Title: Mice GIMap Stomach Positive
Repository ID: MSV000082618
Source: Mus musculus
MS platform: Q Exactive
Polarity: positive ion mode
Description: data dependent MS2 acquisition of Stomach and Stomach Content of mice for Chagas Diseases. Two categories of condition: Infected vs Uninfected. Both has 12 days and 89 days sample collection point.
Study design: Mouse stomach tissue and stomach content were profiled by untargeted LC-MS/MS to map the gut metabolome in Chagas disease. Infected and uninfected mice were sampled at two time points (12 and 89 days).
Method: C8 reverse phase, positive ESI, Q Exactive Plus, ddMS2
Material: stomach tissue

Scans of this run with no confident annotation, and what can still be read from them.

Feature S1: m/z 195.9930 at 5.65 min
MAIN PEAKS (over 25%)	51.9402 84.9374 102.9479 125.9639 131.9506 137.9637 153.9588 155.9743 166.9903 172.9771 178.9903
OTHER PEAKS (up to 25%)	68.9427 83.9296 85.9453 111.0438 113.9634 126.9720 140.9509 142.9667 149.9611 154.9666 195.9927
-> Likely inorganic or metal-containing ion.

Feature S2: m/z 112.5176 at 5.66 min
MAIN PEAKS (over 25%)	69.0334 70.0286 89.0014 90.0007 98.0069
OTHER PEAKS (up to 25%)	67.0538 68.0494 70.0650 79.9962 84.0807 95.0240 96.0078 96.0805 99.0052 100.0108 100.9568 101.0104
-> No formula scored well. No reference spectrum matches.

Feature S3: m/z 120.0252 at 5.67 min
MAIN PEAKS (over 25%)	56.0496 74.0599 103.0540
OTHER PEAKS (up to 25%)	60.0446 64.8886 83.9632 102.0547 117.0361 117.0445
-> No formula scored well. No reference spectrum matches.

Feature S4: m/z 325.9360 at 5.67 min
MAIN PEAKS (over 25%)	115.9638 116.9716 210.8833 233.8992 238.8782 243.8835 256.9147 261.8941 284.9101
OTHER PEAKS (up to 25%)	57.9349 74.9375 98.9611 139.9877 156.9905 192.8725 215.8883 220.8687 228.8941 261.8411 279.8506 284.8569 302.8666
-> Likely inorganic or metal-containing ion.

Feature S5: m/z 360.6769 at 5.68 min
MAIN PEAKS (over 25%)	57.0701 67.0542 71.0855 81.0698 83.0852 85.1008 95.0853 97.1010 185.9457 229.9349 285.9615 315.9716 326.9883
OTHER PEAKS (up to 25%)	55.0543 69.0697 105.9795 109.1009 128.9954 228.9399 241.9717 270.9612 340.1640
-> Small ions: 109.1009 C8H13+, 97.1010 C7H13+, 95.0853 C7H11+, 85.1008 C6H13+, 83.0852 C6H11+, 81.0698 C6H9+, 71.0855 C5H11+, 69.0697 C5H9+, 67.0542 C5H7+, 57.0701 C4H9+, 55.0543 C4H7+. No formula scored well. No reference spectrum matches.

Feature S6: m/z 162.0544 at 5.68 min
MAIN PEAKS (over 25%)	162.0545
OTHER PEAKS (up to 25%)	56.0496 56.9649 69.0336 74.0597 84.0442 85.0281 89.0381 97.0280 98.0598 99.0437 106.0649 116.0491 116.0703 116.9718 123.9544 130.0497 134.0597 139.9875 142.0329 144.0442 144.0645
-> Composition C9H8NO2+; not identified further.

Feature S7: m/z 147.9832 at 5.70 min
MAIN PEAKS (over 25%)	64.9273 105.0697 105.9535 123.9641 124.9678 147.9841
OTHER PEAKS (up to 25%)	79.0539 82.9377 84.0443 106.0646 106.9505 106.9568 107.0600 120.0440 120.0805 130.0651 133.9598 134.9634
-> Likely inorganic or metal-containing ion.

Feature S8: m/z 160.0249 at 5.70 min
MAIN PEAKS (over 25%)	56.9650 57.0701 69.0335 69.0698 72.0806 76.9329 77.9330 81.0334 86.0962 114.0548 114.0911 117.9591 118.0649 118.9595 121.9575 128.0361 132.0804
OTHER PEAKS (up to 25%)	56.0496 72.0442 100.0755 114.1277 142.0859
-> Small ions: 81.0334 C5H5O+, 72.0442 C3H6NO+, 56.0496 C3H6N+. No formula scored well. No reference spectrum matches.

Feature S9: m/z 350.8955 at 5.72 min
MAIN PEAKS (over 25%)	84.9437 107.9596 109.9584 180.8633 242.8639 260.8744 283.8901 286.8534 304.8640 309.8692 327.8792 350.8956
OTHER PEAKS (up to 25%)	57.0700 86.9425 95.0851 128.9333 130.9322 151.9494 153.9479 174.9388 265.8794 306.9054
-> Likely inorganic or metal-containing ion.

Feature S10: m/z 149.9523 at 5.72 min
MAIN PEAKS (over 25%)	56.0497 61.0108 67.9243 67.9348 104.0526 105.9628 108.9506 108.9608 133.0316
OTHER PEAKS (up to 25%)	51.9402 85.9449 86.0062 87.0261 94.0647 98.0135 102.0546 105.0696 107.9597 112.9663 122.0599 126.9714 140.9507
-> Likely inorganic or metal-containing ion. This scan alone may not settle the call.

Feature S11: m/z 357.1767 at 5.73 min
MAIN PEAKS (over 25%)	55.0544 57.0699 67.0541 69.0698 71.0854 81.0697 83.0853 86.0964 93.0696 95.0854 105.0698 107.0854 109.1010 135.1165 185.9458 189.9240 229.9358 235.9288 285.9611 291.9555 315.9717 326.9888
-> Small ions: 135.1165 C10H15+, 109.1010 C8H13+, 107.0854 C8H11+, 105.0698 C8H9+, 95.0854 C7H11+, 93.0696 C7H9+, 86.0964 C5H12N+, 83.0853 C6H11+, 81.0697 C6H9+, 71.0854 C5H11+, 69.0698 C5H9+, 67.0541 C5H7+, 57.0699 C4H9+, 55.0544 C4H7+. No formula scored well. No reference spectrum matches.

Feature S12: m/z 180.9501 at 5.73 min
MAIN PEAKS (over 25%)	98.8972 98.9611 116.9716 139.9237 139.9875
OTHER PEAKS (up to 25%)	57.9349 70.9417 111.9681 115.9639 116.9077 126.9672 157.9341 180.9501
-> Likely inorganic or metal-containing ion.

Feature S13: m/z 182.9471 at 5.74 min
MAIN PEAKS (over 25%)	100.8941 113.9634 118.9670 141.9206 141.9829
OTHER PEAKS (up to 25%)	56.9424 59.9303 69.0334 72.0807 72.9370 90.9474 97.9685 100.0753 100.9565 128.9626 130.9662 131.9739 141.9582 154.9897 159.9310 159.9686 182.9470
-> Likely inorganic or metal-containing ion.

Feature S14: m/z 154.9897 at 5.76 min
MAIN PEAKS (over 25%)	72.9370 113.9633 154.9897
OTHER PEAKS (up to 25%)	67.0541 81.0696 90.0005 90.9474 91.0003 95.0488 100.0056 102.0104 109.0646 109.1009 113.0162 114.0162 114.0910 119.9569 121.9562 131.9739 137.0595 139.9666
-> Likely inorganic or metal-containing ion.

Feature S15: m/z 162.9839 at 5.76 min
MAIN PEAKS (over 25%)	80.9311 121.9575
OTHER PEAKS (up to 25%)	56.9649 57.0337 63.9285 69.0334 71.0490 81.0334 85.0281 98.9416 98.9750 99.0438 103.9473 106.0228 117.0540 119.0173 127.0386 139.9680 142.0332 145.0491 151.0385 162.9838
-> Likely inorganic or metal-containing ion.

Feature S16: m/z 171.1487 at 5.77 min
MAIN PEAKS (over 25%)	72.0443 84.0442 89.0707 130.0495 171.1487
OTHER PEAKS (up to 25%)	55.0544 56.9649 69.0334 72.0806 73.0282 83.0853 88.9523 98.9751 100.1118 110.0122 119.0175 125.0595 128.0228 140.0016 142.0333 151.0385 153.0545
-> Likely formula C9H18N2O ([M+H]+, ion C9H19N2O+).
Peaks: 171.1487: C9H19N2O+ precursor | 100.1118: C6H14N+ (loss of C3H5NO) | 89.0707: C3H9N2O+ (loss of C6H10) | 84.0442: C4H6NO+ (loss of C5H13N) | 83.0853: C6H11+ (loss of C3H8N2O) | 72.0806: C4H10N+ (loss of C5H9NO) | 72.0443: C3H6NO+ (loss of C6H13N) | 69.0334: C4H5O+ (loss of C5H14N2) | 55.0544: C4H7+ (loss of C5H12N2O)

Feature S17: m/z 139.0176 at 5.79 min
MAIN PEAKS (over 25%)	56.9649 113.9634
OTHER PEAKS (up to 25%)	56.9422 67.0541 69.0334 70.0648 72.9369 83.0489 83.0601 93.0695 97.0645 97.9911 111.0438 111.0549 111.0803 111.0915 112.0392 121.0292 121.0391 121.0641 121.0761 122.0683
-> Likely calcium adduct ion: CaC4H7N2O+. This scan alone may not settle the call.

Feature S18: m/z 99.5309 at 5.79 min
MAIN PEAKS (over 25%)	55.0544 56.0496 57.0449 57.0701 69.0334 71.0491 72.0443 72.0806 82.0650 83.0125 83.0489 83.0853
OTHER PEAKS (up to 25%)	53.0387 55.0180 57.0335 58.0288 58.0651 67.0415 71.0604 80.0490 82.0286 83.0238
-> No formula scored well. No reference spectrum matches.

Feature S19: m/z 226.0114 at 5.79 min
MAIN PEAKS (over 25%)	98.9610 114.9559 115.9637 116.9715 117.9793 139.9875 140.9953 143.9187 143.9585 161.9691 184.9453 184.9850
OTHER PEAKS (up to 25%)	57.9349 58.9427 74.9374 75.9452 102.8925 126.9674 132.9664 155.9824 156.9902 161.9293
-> Likely inorganic or metal-containing ion.

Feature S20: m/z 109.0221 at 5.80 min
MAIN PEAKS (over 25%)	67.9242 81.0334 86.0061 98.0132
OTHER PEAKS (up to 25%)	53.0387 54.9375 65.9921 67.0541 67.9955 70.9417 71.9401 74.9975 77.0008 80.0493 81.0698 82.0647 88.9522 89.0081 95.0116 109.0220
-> No formula scored well. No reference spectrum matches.

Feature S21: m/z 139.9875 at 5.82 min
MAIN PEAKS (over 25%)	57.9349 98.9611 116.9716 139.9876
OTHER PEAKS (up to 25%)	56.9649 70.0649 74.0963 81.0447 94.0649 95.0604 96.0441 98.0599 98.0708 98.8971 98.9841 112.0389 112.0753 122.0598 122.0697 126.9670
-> Likely inorganic or metal-containing ion. This scan alone may not settle the call.

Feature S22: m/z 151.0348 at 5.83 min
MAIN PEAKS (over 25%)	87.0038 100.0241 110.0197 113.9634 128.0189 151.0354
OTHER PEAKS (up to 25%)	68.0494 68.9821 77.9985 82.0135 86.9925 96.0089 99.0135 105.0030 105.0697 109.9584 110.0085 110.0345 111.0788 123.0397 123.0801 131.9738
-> Likely magnesium adduct ion: MgC5H7N2O2+. This scan alone may not settle the call.
